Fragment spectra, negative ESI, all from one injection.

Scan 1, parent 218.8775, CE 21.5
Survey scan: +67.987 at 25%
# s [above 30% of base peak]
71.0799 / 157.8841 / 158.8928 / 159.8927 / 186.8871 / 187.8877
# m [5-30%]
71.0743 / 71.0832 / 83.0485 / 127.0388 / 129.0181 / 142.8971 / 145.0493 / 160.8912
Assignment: Reads as inorganic or metal-containing ion. Elutes at 24.6 min.

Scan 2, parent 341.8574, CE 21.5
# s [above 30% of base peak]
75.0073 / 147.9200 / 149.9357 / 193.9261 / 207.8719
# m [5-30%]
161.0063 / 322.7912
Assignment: Reads as inorganic or metal-containing ion. A better scan would help confirm this. Elutes at 24.7 min.

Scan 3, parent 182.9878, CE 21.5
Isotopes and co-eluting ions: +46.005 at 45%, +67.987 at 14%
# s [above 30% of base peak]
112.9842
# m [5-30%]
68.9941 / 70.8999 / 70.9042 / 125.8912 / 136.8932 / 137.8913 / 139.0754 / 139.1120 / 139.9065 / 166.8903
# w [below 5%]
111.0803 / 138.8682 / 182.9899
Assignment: Reads as inorganic or metal-containing ion. Elutes at 24.6 min.

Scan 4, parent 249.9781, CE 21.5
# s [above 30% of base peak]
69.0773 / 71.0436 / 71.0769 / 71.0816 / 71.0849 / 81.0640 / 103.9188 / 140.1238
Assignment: Reads as inorganic or metal-containing ion. A better scan would help confirm this. The spectrum may be mixed. Elutes at 24.6 min.

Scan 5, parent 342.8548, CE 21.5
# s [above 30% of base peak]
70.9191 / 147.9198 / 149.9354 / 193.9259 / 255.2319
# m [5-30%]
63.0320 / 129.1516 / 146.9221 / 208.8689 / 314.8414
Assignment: Reads as inorganic or metal-containing ion. Elutes at 24.6 min.

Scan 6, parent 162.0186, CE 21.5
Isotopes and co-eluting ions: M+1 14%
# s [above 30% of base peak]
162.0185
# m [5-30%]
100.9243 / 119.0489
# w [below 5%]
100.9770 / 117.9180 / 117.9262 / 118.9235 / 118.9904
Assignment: Reads as inorganic or metal-containing ion. Elutes at 24.7 min.

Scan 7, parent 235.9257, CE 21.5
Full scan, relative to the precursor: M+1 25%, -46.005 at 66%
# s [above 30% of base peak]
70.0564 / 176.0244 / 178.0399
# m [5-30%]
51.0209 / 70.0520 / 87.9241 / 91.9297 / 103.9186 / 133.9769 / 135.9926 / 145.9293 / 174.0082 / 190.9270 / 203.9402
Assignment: Reads as inorganic or metal-containing ion. A better scan would help confirm this. Elutes at 24.6 min.

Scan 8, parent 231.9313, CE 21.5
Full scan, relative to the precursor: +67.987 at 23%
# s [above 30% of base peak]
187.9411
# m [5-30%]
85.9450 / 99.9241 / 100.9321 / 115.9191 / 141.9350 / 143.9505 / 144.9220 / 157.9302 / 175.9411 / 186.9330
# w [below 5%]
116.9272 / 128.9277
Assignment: Reads as inorganic or metal-containing ion. Elutes at 24.7 min.

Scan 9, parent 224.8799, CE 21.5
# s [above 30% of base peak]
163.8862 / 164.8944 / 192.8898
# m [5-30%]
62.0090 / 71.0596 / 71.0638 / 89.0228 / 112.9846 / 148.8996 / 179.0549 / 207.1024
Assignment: Reads as inorganic or metal-containing ion. The spectrum may be mixed. Elutes at 24.6 min.

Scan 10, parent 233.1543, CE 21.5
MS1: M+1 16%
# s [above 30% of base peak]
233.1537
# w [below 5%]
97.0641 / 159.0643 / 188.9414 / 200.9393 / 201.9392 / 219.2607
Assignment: Reads as inorganic or metal-containing ion. A better scan would help confirm this. Elutes at 24.7 min.

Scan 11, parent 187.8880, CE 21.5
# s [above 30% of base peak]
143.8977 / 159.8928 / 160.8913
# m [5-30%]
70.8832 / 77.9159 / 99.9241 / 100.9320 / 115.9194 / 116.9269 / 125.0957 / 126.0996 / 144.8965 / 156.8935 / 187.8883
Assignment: Reads as inorganic or metal-containing ion. Elutes at 24.7 min.

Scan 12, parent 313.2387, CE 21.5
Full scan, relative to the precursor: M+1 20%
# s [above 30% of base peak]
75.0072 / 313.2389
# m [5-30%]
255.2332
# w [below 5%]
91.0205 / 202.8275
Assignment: C18H33O4-; most likely C18H34O4 as [M-H]-. No structure assigned. Much of the strong signal is not assigned to this ion. Elutes at 24.7 min.

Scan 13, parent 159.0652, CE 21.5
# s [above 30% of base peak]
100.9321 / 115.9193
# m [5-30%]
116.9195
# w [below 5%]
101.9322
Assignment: Reads as inorganic or metal-containing ion. The spectrum may be mixed. Elutes at 24.6 min.

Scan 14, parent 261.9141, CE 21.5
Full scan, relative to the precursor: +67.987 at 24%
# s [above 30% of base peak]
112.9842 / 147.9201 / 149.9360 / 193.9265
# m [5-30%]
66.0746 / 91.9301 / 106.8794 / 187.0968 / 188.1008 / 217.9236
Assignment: Reads as inorganic or metal-containing ion. Elutes at 24.6 min.

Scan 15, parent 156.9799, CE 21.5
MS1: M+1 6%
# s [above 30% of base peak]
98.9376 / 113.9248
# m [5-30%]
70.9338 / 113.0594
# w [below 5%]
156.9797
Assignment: Reads as inorganic or metal-containing ion. Elutes at 24.6 min.

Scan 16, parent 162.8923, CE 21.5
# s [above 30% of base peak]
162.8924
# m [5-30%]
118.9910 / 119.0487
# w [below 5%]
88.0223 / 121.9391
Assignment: Reads as inorganic or metal-containing ion. A better scan would help confirm this. The spectrum may be mixed. Elutes at 24.7 min.

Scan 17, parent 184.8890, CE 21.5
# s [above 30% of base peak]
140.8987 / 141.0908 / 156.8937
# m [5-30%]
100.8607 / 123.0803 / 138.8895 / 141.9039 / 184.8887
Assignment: Losses from the precursor: CO to 156.8937, CO2 to 140.8987. No confident formula. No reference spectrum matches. The spectrum may be mixed. Elutes at 24.7 min.

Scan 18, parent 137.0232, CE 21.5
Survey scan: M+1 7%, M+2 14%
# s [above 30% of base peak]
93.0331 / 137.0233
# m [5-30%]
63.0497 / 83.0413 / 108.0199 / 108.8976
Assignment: Losses from the precursor: CO2 to 93.0331. No confident formula. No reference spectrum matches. Elutes at 24.7 min.

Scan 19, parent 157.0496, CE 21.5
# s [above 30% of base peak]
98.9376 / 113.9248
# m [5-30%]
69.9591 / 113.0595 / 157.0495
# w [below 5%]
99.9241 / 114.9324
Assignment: Reads as inorganic or metal-containing ion. The spectrum may be mixed. Elutes at 24.6 min.

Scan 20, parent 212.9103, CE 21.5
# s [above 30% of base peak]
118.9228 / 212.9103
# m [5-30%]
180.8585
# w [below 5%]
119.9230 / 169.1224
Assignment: Reads as inorganic or metal-containing ion. Elutes at 24.6 min.

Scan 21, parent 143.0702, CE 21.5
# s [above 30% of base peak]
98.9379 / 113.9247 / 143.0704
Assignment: Reads as inorganic or metal-containing ion. The spectrum may be mixed. Elutes at 24.7 min.

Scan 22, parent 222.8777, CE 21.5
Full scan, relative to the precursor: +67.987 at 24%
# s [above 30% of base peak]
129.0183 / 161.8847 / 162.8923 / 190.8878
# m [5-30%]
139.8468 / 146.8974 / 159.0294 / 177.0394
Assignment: Reads as inorganic or metal-containing ion. Elutes at 24.7 min.

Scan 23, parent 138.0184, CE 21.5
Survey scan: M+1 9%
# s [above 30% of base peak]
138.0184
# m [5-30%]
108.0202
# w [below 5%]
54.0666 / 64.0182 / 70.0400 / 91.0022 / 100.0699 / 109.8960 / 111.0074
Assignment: Reads as inorganic or metal-containing ion. A better scan would help confirm this. Elutes at 24.6 min.

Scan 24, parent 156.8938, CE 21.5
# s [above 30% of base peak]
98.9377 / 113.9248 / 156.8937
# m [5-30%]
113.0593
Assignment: Reads as inorganic or metal-containing ion. The spectrum may be mixed. Elutes at 24.7 min.

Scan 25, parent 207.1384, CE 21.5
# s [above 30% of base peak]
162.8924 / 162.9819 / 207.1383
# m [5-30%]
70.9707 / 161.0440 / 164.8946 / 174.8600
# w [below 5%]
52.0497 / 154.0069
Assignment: Reads as inorganic or metal-containing ion. The spectrum may be mixed. Elutes at 24.7 min.

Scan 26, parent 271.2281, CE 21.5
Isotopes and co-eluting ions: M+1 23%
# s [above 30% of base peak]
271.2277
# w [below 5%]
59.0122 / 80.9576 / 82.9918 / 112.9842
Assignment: Tentative composition C16H31O3-. Elutes at 24.7 min.

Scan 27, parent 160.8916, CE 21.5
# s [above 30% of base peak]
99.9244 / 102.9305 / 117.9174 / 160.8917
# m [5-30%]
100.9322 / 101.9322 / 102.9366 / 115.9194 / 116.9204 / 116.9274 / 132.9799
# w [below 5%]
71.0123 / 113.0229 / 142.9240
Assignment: Reads as inorganic or metal-containing ion. The spectrum may be mixed. Elutes at 24.6 min.

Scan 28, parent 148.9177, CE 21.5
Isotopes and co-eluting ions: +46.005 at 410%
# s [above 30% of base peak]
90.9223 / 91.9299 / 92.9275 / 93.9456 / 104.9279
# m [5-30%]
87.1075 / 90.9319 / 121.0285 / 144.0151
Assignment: Reads as inorganic or metal-containing ion. Elutes at 24.7 min.

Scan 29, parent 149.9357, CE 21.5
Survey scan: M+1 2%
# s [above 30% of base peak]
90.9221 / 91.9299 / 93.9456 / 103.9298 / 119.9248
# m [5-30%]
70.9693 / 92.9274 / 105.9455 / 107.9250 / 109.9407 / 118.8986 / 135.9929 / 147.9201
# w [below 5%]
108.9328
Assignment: Reads as inorganic or metal-containing ion. Elutes at 24.6 min.

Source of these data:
Organism: Solanum lycopersicum
Instrument: Thermo Q Exactive Plus Orbitrap
Sample metadata: extract: isopropanol/chloroform/methanol lipid extraction; strain: Moneymaker; treatment: control (no waterlogging); material: roots; method: C30 reversed phase, negative mode; chromatography: Reversed phase; Thermo Accucore C30 (150 x 2.1mm,2.6um)
Data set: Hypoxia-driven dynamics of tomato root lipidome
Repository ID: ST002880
